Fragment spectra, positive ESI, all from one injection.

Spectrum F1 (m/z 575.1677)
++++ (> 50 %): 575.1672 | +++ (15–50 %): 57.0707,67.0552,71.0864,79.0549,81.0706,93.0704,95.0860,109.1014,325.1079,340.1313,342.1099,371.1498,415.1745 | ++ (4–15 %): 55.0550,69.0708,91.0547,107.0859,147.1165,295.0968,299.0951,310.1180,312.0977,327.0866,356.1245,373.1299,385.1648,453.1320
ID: Small ions: 109.1014 C8H13+, 107.0859 C8H11+, 95.0860 C7H11+, 93.0704 C7H9+, 91.0547 C7H7+. Possible markers: 91.0547 (benzyl or tropylium). Collision energy 27.5.

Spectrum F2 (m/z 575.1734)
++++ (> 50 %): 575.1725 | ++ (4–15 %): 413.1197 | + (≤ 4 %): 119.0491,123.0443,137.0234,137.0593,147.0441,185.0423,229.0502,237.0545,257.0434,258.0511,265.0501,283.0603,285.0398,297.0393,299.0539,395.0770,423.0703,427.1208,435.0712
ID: Ion C26H32NaO13+, likely [M+Na]+ of C26H32O13; structure open. Collision energy 27.5.
Fragment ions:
- 119.0491 C8H7O+
- 123.0443 C7H7O2+
- 137.0234 C7H5O3+
- 137.0593 C8H9O2+
- 147.0441 C9H7O2+
- 185.0423 C6H10NaO5+
- 229.0502 C13H9O4+
- 237.0545 C15H9O3+
- 257.0434 C12H10NaO5+
- 258.0511 C12H11NaO5+•
- 265.0501 C16H9O4+
- 283.0603 C16H11O5+
- 285.0398 C15H9O6+
- 297.0393 C16H9O6+
- 299.0539 C14H12NaO6+
- 427.1208 C17H24NaO11+ (loss of C9H8O2)
- 575.1725 C26H32NaO13+ precursor
Candidates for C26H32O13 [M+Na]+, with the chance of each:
- Resveratrol 3,4'-diglucoside, OCC1OC(Oc2ccc(C=Cc3cc(O)cc(OC4OC(CO)C(O)C(O)C4O)c3)cc2)C(O)C(O)C1O 18%
- COC(=O)C1=COC(OC2OC(CO)C(O)C(O)C2O)C2C1C(OC(=O)C=Cc1ccccc1)C(O)C2(C)O 12%
- COc1cc(C2OCC3(O)C(c4ccc(OC5OC(CO)C(O)C(O)C5O)c(OC)c4)OCC23O)ccc1O 4%
- OCC1OC(Oc2cc(C=Cc3ccc(O)cc3)cc(OC3OC(CO)C(O)C(O)C3O)c2)C(O)C(O)C1O 4%
- not listed 62%

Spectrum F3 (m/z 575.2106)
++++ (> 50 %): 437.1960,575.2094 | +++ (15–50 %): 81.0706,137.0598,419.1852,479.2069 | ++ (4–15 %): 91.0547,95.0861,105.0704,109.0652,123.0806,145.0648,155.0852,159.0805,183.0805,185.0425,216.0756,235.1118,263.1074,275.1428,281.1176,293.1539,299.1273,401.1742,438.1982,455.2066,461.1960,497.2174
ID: Ion formula probably C27H36NaO12+. Collision energy 27.5.
Fragment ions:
- 81.0706 C6H9+
- 91.0547 C7H7+
- 95.0861 C7H11+
- 105.0704 C8H9+
- 109.0652 C7H9O+
- 123.0806 C8H11O+
- 137.0598 C8H9O2+
- 145.0648 C10H9O+
- 155.0852 C12H11+
- 159.0805 C11H11O+
- 183.0805 C13H11O+
- 185.0425 C6H10NaO5+
- 216.0756 C11H13NaO3+•
- 235.1118 C17H15O+
- 263.1074 C18H15O2+
- 275.1428 C20H19O+
- 281.1176 C18H17O3+
- 293.1539 C20H21O2+
- 419.1852 C26H27O5+ (loss of CH9NaO7)
- 437.1960 C26H29O6+ (loss of CH7NaO6)
- 455.2066 C26H31O7+ (loss of CH5NaO5)
- 575.2094 C27H36NaO12+ precursor

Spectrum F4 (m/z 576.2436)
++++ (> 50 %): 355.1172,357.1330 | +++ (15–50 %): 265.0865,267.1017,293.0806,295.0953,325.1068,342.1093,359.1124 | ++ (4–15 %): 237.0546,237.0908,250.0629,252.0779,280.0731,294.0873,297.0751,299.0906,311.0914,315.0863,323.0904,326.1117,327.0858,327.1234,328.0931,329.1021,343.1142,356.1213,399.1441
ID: Ion formula probably C29H38NO11+. Collision energy 27.5.
Fragment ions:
- 237.0546 C15H9O3+
- 237.0908 C16H13O2+
- 250.0629 C16H10O3+•
- 252.0779 C16H12O3+•
- 265.0865 C17H13O3+
- 267.1017 C17H15O3+
- 293.0806 C18H13O4+
- 311.0914 C18H15O5+
- 315.0863 C17H15O6+
- 325.1068 C19H17O5+
- 327.1234 C19H19O5+
- 329.1021 C18H17O6+
- 342.1093 C19H18O6+•
- 355.1172 C20H19O6+
- 357.1330 C20H21O6+
- 359.1124 C19H19O7+
- 399.1441 C22H23O7+ (loss of C7H15NO4)

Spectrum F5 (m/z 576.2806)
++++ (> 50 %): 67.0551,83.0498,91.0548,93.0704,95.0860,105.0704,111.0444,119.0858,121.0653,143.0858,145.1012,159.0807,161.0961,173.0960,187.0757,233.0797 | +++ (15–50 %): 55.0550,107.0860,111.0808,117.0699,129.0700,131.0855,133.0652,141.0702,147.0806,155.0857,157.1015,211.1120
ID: Ion formula probably C30H42NO10+. Collision energy 27.5.
Fragment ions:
- 55.0550 C4H7+
- 67.0551 C5H7+
- 83.0498 C5H7O+
- 91.0548 C7H7+
- 93.0704 C7H9+
- 95.0860 C7H11+
- 105.0704 C8H9+
- 107.0860 C8H11+
- 111.0444 C6H7O2+
- 111.0808 C7H11O+
- 117.0699 C9H9+
- 119.0858 C9H11+
- 121.0653 C8H9O+
- 129.0700 C10H9+
- 131.0855 C10H11+
- 133.0652 C9H9O+
- 141.0702 C11H9+
- 143.0858 C11H11+
- 145.1012 C11H13+
- 147.0806 C10H11O+
- 155.0857 C12H11+
- 157.1015 C12H13+
- 159.0807 C11H11O+
- 161.0961 C11H13O+
- 173.0960 C12H13O+
- 187.0757 C12H11O2+
- 211.1120 C15H15O+

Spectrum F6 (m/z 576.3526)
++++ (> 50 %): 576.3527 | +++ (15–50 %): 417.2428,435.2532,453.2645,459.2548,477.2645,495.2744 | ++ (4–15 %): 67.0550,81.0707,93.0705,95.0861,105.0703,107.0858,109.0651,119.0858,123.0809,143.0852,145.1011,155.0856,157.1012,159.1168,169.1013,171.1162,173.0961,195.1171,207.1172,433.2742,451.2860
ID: Small ions: 169.1013 C13H13+, 159.1168 C12H15+, 157.1012 C12H13+, 155.0856 C12H11+, 145.1011 C11H13+, 123.0809 C8H11O+, 119.0858 C9H11+, 109.0651 C7H9O+, 107.0858 C8H11+, 105.0703 C8H9+, 95.0861 C7H11+, 93.0705 C7H9+. Collision energy 27.5.

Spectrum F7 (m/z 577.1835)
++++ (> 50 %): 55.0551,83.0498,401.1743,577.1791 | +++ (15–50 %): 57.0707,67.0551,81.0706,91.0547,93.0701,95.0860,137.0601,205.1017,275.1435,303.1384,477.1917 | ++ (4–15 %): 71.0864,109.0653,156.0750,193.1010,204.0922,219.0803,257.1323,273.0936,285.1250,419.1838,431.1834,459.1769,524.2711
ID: Small ions: 137.0601 C8H9O2+, 109.0653 C7H9O+, 95.0860 C7H11+, 93.0701 C7H9+, 91.0547 C7H7+, 83.0498 C5H7O+. Possible markers: 91.0547 (benzyl or tropylium). Collision energy 27.5.

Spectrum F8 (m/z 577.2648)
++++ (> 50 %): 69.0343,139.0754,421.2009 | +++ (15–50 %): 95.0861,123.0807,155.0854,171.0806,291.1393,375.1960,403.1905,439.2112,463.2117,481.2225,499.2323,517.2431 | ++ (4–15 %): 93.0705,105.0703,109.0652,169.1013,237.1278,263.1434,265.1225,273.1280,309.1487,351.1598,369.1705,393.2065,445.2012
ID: Ion C30H41O11+, likely [M+H]+ of C30H40O11; structure open. Collision energy 27.5.
Fragment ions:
- 69.0343 C4H5O+
- 93.0705 C7H9+
- 95.0861 C7H11+
- 105.0703 C8H9+
- 109.0652 C7H9O+
- 123.0807 C8H11O+
- 139.0754 C8H11O2+
- 155.0854 C12H11+
- 169.1013 C13H13+
- 171.0806 C12H11O+
- 237.1278 C17H17O+
- 263.1434 C19H19O+
- 265.1225 C18H17O2+
- 273.1280 C20H17O+
- 291.1393 C20H19O2+
- 309.1487 C20H21O3+
- 351.1598 C22H23O4+
- 369.1705 C22H25O5+
- 393.2065 C25H29O4+ (loss of C5H12O7)
- 439.2112 C26H31O6+ (loss of C4H10O5)
- 445.2012 C28H29O5+ (loss of C2H12O6)
- 463.2117 C28H31O6+ (loss of C2H10O5)
- 481.2225 C28H33O7+ (loss of C2H8O4)
- 499.2323 C28H35O8+ (loss of C2H6O3)
- 517.2431 C28H37O9+ (loss of C2H4O2)

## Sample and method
Organism listed for the study: Schisandra chinensis
Mass spectrometer: Q Exactive
Project: Reference metabolome of Schisandra chinensis, several tissues, redundant spectra removed
